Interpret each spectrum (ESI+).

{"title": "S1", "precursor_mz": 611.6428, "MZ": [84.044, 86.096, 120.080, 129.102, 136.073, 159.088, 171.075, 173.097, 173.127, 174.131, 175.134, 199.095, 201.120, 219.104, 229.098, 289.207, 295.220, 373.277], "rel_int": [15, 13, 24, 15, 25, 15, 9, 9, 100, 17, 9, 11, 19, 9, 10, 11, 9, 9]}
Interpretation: Fragments with one fitting formula: 129.102 C6H13N2O+, 120.080 C8H10N+, 84.044 C4H6NO+. Commonly read as 120.080 (phenylalanine immonium), though other structures fit. Ranked ion formulas (unconfirmed): C39H83N2O2+ (score 0.12, explains 42%). RT 270 s.

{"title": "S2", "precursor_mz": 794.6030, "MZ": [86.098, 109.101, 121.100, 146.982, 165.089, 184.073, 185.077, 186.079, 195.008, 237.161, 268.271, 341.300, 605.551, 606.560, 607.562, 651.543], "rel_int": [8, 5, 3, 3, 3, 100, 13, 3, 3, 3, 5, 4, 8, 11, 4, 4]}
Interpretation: Tentative composition C46H85NO7P+. This spectrum alone may not be enough to confirm it. RT 558 s.

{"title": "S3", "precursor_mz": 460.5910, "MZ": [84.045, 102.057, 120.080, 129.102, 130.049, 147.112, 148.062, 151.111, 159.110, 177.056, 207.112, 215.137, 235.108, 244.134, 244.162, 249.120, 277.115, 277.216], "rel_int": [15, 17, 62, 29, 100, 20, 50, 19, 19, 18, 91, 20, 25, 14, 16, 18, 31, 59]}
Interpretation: Fragments with one fitting formula: 130.049 C5H8NO3+, 129.102 C6H13N2O+, 120.080 C8H10N+. Commonly read as 120.080 (phenylalanine immonium), though other structures fit. RT 272 s.

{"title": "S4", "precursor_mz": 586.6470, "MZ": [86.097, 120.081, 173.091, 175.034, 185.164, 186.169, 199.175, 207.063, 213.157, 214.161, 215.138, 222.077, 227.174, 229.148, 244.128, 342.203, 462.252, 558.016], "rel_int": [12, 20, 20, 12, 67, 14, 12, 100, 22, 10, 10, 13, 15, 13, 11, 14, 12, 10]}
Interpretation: Fragments with one fitting formula: 173.091 C7H13N2O3+, 86.097 C5H12N+. RT 264 s.

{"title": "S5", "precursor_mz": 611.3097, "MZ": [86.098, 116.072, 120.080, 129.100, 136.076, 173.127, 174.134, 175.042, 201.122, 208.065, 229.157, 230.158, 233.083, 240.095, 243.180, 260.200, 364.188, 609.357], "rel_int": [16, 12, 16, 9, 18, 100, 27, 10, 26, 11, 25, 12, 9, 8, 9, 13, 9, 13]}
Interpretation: Fragments with one fitting formula: 136.076 C8H10NO+, 120.080 C8H10N+. Commonly read as 136.076 (tyrosine immonium), 120.080 (phenylalanine immonium), though other structures fit. RT 271 s.

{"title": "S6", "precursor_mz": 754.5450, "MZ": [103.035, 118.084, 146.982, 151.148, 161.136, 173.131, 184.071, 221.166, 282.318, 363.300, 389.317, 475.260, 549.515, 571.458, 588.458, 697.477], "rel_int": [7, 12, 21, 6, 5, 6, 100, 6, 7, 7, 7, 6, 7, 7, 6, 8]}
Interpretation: Tentative composition C41H77N3O7P+. A better scan would help confirm this. RT 617 s.

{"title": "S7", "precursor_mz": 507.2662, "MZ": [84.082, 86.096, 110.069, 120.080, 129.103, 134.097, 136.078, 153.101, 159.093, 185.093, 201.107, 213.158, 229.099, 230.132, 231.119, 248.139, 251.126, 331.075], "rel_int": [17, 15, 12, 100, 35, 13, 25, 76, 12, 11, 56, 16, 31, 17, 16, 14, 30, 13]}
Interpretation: Fragments with one fitting formula: 134.097 C9H12N+, 120.080 C8H10N+, 86.096 C5H12N+. Commonly read as 120.080 (phenylalanine immonium), though other structures fit. RT 251 s.

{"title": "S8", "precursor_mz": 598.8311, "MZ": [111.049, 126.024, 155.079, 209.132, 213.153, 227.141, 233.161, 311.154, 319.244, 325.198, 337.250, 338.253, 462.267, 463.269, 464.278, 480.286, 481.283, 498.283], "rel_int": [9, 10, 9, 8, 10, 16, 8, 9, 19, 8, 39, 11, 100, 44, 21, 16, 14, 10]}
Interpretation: Not annotated. RT 259 s.

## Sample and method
Species: Mus musculus
MS platform: maXis
Study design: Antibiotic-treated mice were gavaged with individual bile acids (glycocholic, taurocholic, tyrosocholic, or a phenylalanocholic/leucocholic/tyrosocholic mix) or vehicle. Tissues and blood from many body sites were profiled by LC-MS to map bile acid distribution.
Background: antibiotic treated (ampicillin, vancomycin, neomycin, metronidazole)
Treatment: gavage of Tyrosocholic acid
Health: healthy
Extract: methanol-water (7:3)
Method: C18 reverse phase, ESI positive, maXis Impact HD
Material: colon
Title: Antibiotic Mice All Tissue
